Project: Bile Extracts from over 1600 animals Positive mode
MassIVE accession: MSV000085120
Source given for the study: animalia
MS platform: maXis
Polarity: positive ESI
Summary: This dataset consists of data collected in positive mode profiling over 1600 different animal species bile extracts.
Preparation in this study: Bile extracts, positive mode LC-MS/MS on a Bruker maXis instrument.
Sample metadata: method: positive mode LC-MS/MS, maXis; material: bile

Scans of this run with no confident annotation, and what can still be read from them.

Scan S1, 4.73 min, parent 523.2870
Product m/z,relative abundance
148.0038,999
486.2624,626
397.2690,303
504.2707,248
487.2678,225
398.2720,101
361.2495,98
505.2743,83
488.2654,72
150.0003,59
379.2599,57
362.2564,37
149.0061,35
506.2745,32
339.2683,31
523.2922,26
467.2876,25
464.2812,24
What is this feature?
Likely Taurochenodeoxycholic acid, CC(CCC(=O)NCCS(=O)(=O)O)C1CCC2C3C(O)CC4CC(O)CCC4(C)C3CCC12C or a close isomer (C26H45NO6S, [M+Na]+). What was isolated is the M+1 isotope of that ion. (p = 0.86)

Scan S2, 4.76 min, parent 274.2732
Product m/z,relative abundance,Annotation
274.2714,999,C16H36NO2+ (precursor)
256.2647,263,C16H34NO+ (H2O lost)
106.0858,113,C4H12NO2+
195.1395,41,
230.2446,39,
102.0900,36,C5H12NO+
257.2667,27,
212.2412,23,
139.0766,22,
107.0864,20,
231.2601,19,
175.1518,18,
151.1398,15,
135.1129,15,
145.0976,14,
272.1925,14,
146.1069,13,
119.0920,13,
What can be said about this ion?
Best ion formula, uncertain: C16H36NO2+. (p = 0.86).
Candidates, with the chance of each: Palmitic acid, CCCCCCCCCCCCCCCC(=O)O as [M+NH4]+ 20%; Lauryldiethanolamine, CCCCCCCCCCCCN(CCO)CCO as [M+H]+ 5%; not listed 75%

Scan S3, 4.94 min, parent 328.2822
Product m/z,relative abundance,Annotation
140.1070,999,C8H14NO+
172.1328,781,C9H18NO2+
95.0855,184,C7H11+
112.1135,152,C7H14N+
141.1124,145,
173.1351,115,
123.0815,74,C8H11O+
153.0664,68,
233.0366,59,
189.1476,50,C10H21O3+
149.0250,47,
97.0651,45,C6H9O+
143.0894,45,
97.0913,42,
111.0821,40,
96.0828,38,
147.1189,38,
166.0802,34,
Which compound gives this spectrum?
Best ion formula, uncertain: C19H38NO3+. (p = 0.56)

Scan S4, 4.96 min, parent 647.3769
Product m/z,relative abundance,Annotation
187.1479,999,C14H19+
201.1656,842,C15H21+
407.3296,492,C29H43O+
203.1796,436,C15H23+
189.1632,408,C14H21+
161.1319,393,C12H17+
191.1796,341,C14H23+
175.1466,304,C13H19+
215.1787,279,C16H23+
191.1447,272,C13H19O+
247.1657,236,
159.1143,229,
119.0851,216,C9H11+
395.2904,216,C27H39O2+
219.1775,213,
177.1669,210,
453.3290,206,
173.1307,196,C13H17+
Identity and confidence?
Best ion formula, uncertain: C36H55O10+. (p = 0.90).
Candidates for C36H54O10 [M+H]+, with the chance of each: CC1(C)CCC2(C(=O)O)CCC3(C)C(=CCC4C5(C)CCC(OC6OC(C(=O)O)C(O)C(O)C6O)C(C)(C=O)C5CCC43C)C2C1 43%; CC1(C)CCC2(C(=O)O)CCC3(C)C(=CCC4C5(C)CCC(OC6OC7C(O)C(=O)OC7C6O)C(C)(CO)C5CCC43C)C2C1O 8%; CC1(C)CCC2(C(=O)O)CCC3(C)C(=CCC4C5(C)CCC(OC(=O)C6OC(O)C(O)C(O)C6O)C(C)(C=O)C5CCC43C)C2C1 5%; not listed 44%

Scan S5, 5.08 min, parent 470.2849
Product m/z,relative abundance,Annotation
298.2718,999,C18H36NO2+
238.2516,493,C16H32N+
299.2761,205,
239.2549,92,
256.2618,77,C16H34NO+
280.2623,61,C18H34NO+
381.3121,26,
316.2798,25,
410.2627,24,
300.2798,22,
Identity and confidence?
Best ion formula, uncertain: C21H45NO8P+. (p = 0.53)

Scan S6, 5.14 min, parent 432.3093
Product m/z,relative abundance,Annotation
137.0457,999,
413.3053,280,
414.3035,206,C26H40NO3+ (H2O lost)
161.1335,126,C12H17+
121.1002,111,C9H13+
255.2095,108,C19H27+
159.1142,98,
213.1659,96,
145.1038,95,
367.3058,95,
173.1333,84,C13H17+
241.1951,82,C18H25+
171.1180,79,C13H15+
305.2169,74,
138.0476,73,
254.2011,72,
211.1456,69,C16H19+
413.2452,68,
What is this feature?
Best ion formula, uncertain: C26H42NO4+. (p = 0.80)

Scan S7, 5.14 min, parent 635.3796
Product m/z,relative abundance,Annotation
233.1530,999,
247.1685,903,
177.1651,778,C13H21+
423.3270,423,
187.1470,347,
203.1791,317,C15H23+
201.1631,292,
441.3278,235,
175.1488,206,C13H19+
173.1329,185,C13H17+
145.1022,181,C11H13+
424.3205,168,
219.1356,151,
377.3266,149,C21H45O5+
234.1549,142,
109.1009,130,C8H13+
189.1670,128,
178.1664,124,
Best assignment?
C33H56NaO10+; most likely C33H56O10 as [M+Na]+. No structure assigned. Class: Steroids and steroid derivatives. This scan alone may not settle the call. (p = 0.82).
Candidates for C33H56O10 [M+Na]+, with the chance of each: cholestane-3,7,12,25-tetrol-3-glucuronide, CC(CCCC(C)(C)O)C1CCC2C3C(O)CC4CC(OC5OC(C(=O)O)C(O)C(O)C5O)CCC4(C)C3CC(O)C12C 14%; CC(C)CC(CC(C)C1CCC2C3C(O)CC4CC(O)CCC4(C)C3CC(O)C12C)OC1OC(C(=O)O)C(O)C(O)C1O 3%; not listed 83%

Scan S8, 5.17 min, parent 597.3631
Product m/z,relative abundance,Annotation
367.2993,999,C26H39O+
368.3023,315,
385.3065,213,C26H41O2+
257.1901,92,C18H25O+
349.2884,90,
213.1663,86,
241.1942,60,C18H25+
227.1786,59,C17H23+
145.1001,57,C11H13+
159.1193,56,
386.3087,50,
259.2071,41,C18H27O+
369.3054,39,
201.1619,38,
239.1801,38,
199.1474,36,
255.2124,32,
171.1171,27,
Which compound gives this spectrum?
Best ion formula, uncertain: C32H53O10+. Class: Steroids and steroid derivatives. (p = 0.80)

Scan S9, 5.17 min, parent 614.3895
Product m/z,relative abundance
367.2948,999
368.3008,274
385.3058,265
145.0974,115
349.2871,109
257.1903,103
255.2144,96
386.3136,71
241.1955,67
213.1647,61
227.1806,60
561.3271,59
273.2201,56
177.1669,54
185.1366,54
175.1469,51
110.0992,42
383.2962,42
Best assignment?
Best ion formula, uncertain: C32H56NO10+. This scan alone may not settle the call.

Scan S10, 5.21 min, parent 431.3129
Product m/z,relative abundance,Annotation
413.3051,999,C27H41O3+ (H2O lost)
137.0451,596,
145.1019,348,C11H13+
414.3093,285,
159.1175,264,C12H15+
227.1791,263,C17H23+
213.1629,253,C16H21+
367.2960,233,C26H39O+ (CH2O2 + H2O lost)
255.2080,225,C19H27+
199.1480,208,C15H19+
254.2062,196,
173.1310,183,C13H17+
147.1161,150,C11H15+
241.1910,147,
201.1625,135,C15H21+
187.1486,133,C14H19+
157.1013,131,C12H13+
161.1293,130,
Which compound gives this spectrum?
Likely CC(CCCC(CO)C(=O)O)C1CCC2C3C(O)CC4CC(O)CCC4(C)C3CC(O)C12C or a close isomer (C27H46O6, [M+H-2H2O]+). (p = 0.86).
Candidates for C27H46O6 [M+H-2H2O]+, with the chance of each: CC(CCCC(CO)C(=O)O)C1CCC2C3C(O)CC4CC(O)CCC4(C)C3CC(O)C12C 31%; CC(CCC(O)C(C)C(=O)O)C1CCC2C3C(O)CC4CC(O)CCC4(C)C3CC(O)C12C 7%; CC(CC(O)CC(C)C1CCC2C3C(O)CC4CC(O)CCC4(C)C3CC(O)C12C)C(=O)O 4%; not listed 58%

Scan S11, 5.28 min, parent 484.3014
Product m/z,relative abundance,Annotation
312.2871,999,C19H38NO2+
252.2650,354,
313.2794,153,
413.2921,132,
411.2928,122,
253.2710,98,
443.3126,71,
412.2893,66,
314.2831,57,
270.2829,55,
147.1181,51,C11H15+
253.1930,47,
294.2762,46,C19H36NO+
161.1265,43,
215.1714,43,
312.1993,39,
199.1472,35,
411.2578,35,
Which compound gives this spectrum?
Best ion formula, uncertain: C22H47NO8P+. (p = 0.80)

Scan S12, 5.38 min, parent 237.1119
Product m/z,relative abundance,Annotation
163.0395,999,C9H7O3+ (C4H10O lost)
149.0232,519,C8H5O3+ (C5H12O lost)
135.0448,155,C8H7O2+
133.0287,141,C8H5O2+
164.0423,99,
150.0274,47,
121.0299,44,C7H5O2+
167.0376,24,
134.0339,23,
Identity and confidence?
Likely Butyl methyl phthalate, CCCCOC(=O)c1ccccc1C(=O)OC or a close isomer (C13H16O4, [M+H]+). Class: Benzene and substituted derivatives. (p = 0.73).
Candidates for C13H16O4 [M+H]+, with the chance of each: Butyl methyl phthalate, CCCCOC(=O)c1ccccc1C(=O)OC 73%; not listed 27%

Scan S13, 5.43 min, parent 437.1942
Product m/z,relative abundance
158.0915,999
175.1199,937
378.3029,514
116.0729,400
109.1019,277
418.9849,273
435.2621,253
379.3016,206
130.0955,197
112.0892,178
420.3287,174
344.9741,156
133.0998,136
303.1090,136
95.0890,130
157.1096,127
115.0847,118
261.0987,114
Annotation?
Best ion formula, uncertain: C24H30NaO6+. This ion alone may not settle the call.

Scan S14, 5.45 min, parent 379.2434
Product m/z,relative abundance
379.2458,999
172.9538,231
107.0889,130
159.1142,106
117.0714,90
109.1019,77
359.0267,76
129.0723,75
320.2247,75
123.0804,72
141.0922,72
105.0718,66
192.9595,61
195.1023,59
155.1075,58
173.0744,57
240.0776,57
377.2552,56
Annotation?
Best ion formula, uncertain: C20H36NaO5+. This ion alone may not settle the call.

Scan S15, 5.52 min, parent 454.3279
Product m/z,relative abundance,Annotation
184.0719,999,C5H15NO4P+
104.1077,631,C5H14NO+
454.3255,169,C22H49NO6P+ (precursor)
124.9993,140,C2H6O4P+
189.1666,83,
418.9838,70,
185.0807,68,
191.1798,60,C14H23+
135.1120,36,
155.0116,36,
98.9840,34,
161.1343,34,
105.1077,33,
203.1775,33,
175.1491,33,
187.1437,33,
163.1524,32,
148.1230,32,
Identity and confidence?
Probably LPC O-14:0, C22H48NO6P, as [M+H]+. (p = 0.74)

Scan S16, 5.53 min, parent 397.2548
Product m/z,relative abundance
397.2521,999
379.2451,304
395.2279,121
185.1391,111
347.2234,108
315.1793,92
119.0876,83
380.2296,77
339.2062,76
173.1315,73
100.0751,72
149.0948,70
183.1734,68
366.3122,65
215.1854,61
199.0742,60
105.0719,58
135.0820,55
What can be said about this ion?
Best ion formula, uncertain: C20H38NaO6+. This scan alone may not settle the call.

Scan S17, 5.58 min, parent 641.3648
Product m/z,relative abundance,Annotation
641.3650,999,C35H54NaO9+ (precursor)
465.3330,625,C29H46NaO3+
199.0204,365,C6H8NaO6+
466.3369,170,
177.1631,128,C13H21+
189.1624,71,
178.1671,64,
203.1812,49,C15H23+
181.0089,46,C6H6NaO5+
517.3060,46,
191.1795,43,C14H23+
467.3419,39,
499.3067,35,
163.1467,31,
147.1156,27,
573.3027,26,C30H46NaO9+ (C5H8 lost)
481.2777,24,
379.3374,24,
What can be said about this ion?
C35H54NaO9+; most likely C35H54O9 as [M+Na]+. No structure assigned. (p = 0.86).
Candidates for C35H54O9 [M+Na]+, with the chance of each: CC1(C)CCC2C(=O)CC3(C)C(=CCC4C5(C)CCC(OC6OC(C(=O)O)C(O)C(O)C6O)C(C)(CO)C5CCC43C)C2C1 21%; CC1(C)CCC2(O)C(=O)CC3(C)C(=CCC4C5(C)CCC(OC6OC(C(=O)O)C(O)C(O)C6O)C(C)(C)C5CCC43C)C2C1 14%; not listed 65%

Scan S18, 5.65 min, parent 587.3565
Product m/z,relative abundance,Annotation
587.3572,999,C34H51O8+ (precursor)
203.1429,409,C14H19O+
243.1757,281,C17H23O+
411.3192,202,
217.1595,104,C15H21O+
255.1704,103,
204.1497,72,
393.3121,64,C28H41O+
203.1765,61,
189.1264,61,C13H17O+
161.1349,50,
412.3214,47,
189.1593,42,
241.1602,42,C17H21O+
256.1792,41,
135.1203,33,
201.1303,32,
147.1159,31,C11H15+
Which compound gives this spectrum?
Best ion formula, uncertain: C34H51O8+. (p = 0.69)

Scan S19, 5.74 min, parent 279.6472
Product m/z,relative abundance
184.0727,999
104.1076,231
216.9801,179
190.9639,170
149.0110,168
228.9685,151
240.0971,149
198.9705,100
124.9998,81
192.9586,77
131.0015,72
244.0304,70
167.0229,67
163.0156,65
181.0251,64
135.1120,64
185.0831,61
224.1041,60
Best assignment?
No confident formula. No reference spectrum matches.

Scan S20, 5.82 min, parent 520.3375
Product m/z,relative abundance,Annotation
184.0731,999,C5H15NO4P+
104.1084,175,C5H14NO+
313.2718,112,C19H37O3+
146.9800,101,
520.3344,65,C26H51NO7P+ (precursor)
185.0779,64,
124.9997,58,C2H6O4P+
337.2673,41,
314.2743,37,
459.2470,36,
502.3332,20,
Which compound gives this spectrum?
A weak lead: LPC 18:2, C26H50NO7P, [M+H]+. (p = 0.54)

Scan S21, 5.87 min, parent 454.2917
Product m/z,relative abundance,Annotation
313.2730,999,C19H37O3+
282.2886,208,
314.2792,154,
98.9827,122,H4O4P+
314.2611,117,
197.1240,116,
112.1142,113,
418.9881,112,
203.0719,93,
184.0754,75,C12H10NO+
419.9879,75,
437.9660,74,
208.1185,67,
420.9763,66,
102.0520,64,
97.0904,61,
139.0905,60,
267.1729,60,C12H28O4P+
What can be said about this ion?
Best ion formula, uncertain: C21H45NO7P+. (p = 0.82)

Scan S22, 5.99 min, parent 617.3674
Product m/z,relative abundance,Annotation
189.1642,999,C14H21+
319.2199,906,
203.1773,861,C15H23+
201.1631,606,C15H21+
187.1456,547,
395.3321,460,C28H43O+
149.1320,371,C11H17+
191.1440,303,C13H19O+
191.1786,301,C14H23+
175.1468,294,C13H19+
320.2333,272,
540.0035,266,
396.3267,252,
377.3167,242,C28H41+
161.1349,237,
539.9564,236,
177.1678,234,
147.1164,215,C11H15+
Annotation?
Best ion formula, uncertain: C35H53O9+. (p = 0.68)

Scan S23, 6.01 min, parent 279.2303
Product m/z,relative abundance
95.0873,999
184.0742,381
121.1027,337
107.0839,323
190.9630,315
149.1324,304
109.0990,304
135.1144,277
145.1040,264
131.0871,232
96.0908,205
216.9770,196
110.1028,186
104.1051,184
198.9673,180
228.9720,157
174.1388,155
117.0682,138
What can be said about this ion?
By mass alone: 121.1027 C9H13+. No confident formula. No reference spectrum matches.

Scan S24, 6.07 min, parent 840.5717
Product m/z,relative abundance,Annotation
544.3344,999,C24H50NO12+
485.2637,849,C21H41O12+
104.1077,387,
545.3414,274,
486.2675,216,
546.3373,53,
146.9815,44,
431.2743,43,
485.1383,35,
487.2670,32,
339.2857,29,
544.2101,27,
105.1121,25,
What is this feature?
Best ion formula, uncertain: C42H82NO15+. This scan alone may not settle the call. (p = 0.51)

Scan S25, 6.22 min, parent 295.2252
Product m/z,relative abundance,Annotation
151.1129,999,C10H15O+
179.1410,353,C12H19O+
277.2126,305,
105.0671,291,
109.1030,281,
135.1176,268,C10H15+
189.1270,253,
163.1081,240,
107.0847,220,C8H11+
95.0876,209,
147.1138,206,
119.0849,200,C9H11+
161.0951,193,C11H13O+
109.0622,186,
153.1248,185,
107.0505,158,C7H7O+
97.0663,154,C6H9O+
161.1314,153,C12H17+
Which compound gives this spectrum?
C18H31O3+; most likely C18H30O3 as [M+H]+. No structure assigned. (p = 0.75)
